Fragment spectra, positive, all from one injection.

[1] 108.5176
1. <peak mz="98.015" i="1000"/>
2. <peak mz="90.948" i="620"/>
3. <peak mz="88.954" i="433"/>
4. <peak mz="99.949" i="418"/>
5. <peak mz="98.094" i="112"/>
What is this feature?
Reads as inorganic or metal-containing ion. A better scan would help confirm this. (p = 0.75). Retention time: 600 s.

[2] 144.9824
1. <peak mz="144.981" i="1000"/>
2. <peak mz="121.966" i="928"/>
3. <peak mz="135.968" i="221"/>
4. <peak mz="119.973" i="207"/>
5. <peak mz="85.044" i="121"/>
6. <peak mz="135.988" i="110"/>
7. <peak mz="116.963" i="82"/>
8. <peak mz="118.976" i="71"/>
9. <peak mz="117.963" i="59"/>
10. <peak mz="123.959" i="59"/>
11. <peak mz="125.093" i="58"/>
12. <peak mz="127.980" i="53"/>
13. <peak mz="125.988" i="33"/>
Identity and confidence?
Reads as inorganic or metal-containing ion. (p = 0.80). Retention time: 600 s.

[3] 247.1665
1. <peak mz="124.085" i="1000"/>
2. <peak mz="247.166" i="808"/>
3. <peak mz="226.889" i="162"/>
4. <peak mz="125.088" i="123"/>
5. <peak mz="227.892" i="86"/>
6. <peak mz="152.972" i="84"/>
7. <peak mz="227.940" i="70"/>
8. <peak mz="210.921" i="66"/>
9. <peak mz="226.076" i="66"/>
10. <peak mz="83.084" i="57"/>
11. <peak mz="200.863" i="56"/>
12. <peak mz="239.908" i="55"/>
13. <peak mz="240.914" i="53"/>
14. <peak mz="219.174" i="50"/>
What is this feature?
Ion formula C12H19N6+; adduct and structure open. A better scan would help confirm this. (p = 0.95). Retention time: 600 s.
Assigned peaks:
247.166: precursor
124.085: C6H10N3+

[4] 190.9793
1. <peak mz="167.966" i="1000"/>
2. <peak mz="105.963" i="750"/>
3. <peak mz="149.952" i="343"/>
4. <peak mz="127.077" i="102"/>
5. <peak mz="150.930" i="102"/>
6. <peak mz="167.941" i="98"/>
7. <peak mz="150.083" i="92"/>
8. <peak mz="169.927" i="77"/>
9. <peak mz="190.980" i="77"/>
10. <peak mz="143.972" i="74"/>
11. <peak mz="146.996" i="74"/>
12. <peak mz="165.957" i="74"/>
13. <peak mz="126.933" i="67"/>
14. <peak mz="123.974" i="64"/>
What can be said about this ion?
Reads as inorganic or metal-containing ion. (p = 0.80). Retention time: 600 s.

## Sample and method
Sample origin: Homo sapiens
Acquired on: maXis
Preparation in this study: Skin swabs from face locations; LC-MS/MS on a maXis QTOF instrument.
Sample metadata: time: day 14, 0 hours after use; material: facial skin swab; treatment: Colgate facial cleanser
Project: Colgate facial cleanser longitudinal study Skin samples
